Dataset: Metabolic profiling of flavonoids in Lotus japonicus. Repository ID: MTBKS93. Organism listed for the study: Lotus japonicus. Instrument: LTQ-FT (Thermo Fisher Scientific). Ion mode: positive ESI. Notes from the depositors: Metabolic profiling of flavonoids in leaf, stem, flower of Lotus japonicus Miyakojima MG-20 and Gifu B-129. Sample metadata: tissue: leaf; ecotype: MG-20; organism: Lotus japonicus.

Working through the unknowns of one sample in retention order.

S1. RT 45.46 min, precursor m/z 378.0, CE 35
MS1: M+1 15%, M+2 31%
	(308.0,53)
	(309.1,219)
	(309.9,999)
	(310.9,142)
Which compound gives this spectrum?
Tentative composition C15H17Cl3N3O2+. What was isolated is the M+2 isotope of that ion.

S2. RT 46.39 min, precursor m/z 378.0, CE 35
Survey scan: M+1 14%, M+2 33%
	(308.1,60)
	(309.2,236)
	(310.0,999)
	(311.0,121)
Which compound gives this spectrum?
Likely Prochloraz, CCCN(CCOc1c(Cl)cc(Cl)cc1Cl)C(=O)n1ccnc1 (C15H16Cl3N3O2, [M+H]+). What was isolated is the M+2 isotope of that ion.

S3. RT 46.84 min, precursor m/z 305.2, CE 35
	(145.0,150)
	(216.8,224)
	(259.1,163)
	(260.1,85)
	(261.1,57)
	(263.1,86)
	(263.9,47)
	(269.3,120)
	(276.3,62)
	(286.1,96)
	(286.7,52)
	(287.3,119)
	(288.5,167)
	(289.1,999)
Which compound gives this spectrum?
Tentative composition C12H26NaO7+. This spectrum alone may not be enough to confirm it. The spectrum may be mixed.

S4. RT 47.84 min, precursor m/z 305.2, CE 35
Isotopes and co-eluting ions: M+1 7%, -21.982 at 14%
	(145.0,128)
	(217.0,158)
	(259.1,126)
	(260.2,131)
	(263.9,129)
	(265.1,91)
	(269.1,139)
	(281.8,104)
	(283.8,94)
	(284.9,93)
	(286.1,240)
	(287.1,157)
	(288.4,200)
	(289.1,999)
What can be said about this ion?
Tentative composition C12H26NaO7+. This spectrum alone may not be enough to confirm it.

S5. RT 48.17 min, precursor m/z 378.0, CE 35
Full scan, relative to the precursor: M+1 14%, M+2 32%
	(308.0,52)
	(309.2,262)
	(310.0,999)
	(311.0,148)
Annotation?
Tentative composition C15H17Cl3N3O2+. What was isolated is the M+2 isotope of that ion.

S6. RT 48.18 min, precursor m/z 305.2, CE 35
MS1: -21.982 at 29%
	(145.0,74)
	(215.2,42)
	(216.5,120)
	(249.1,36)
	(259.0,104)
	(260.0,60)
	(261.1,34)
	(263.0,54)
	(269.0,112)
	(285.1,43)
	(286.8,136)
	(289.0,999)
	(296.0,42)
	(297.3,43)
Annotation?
Tentative composition C12H26NaO7+. This spectrum alone may not be enough to confirm it.

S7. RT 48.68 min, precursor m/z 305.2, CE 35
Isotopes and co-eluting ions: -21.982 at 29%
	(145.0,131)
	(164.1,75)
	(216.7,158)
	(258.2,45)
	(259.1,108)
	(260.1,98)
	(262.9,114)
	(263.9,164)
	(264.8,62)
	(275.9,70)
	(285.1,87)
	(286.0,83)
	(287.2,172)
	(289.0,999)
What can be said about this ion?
Tentative composition C12H26NaO7+. This spectrum alone may not be enough to confirm it.

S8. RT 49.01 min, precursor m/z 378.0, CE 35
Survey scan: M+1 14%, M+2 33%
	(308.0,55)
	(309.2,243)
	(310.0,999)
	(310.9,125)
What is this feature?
Tentative composition C15H17Cl3N3O2+. What was isolated is the M+2 isotope of that ion.

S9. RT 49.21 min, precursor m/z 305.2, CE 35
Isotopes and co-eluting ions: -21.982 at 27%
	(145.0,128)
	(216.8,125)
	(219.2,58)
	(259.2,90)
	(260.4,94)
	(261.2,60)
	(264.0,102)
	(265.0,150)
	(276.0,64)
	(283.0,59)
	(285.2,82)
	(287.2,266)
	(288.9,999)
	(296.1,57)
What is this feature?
Tentative composition C12H26NaO7+. This spectrum alone may not be enough to confirm it.

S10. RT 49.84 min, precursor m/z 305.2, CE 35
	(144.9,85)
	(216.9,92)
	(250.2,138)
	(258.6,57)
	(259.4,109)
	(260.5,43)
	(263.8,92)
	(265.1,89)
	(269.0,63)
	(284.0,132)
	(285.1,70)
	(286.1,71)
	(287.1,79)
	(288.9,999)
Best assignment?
Tentative composition C14H25O7+. This spectrum alone may not be enough to confirm it.

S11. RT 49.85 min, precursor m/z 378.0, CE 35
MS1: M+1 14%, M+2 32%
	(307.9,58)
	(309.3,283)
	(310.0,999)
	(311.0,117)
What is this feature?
Likely Prochloraz, CCCN(CCOc1c(Cl)cc(Cl)cc1Cl)C(=O)n1ccnc1 (C15H16Cl3N3O2, [M+H]+). What was isolated is the M+2 isotope of that ion.

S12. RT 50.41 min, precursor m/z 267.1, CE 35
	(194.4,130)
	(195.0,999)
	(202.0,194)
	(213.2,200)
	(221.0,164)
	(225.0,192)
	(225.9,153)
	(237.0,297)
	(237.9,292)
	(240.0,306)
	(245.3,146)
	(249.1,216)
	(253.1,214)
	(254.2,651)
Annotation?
Tentative composition C11H23O7+. This spectrum alone may not be enough to confirm it.
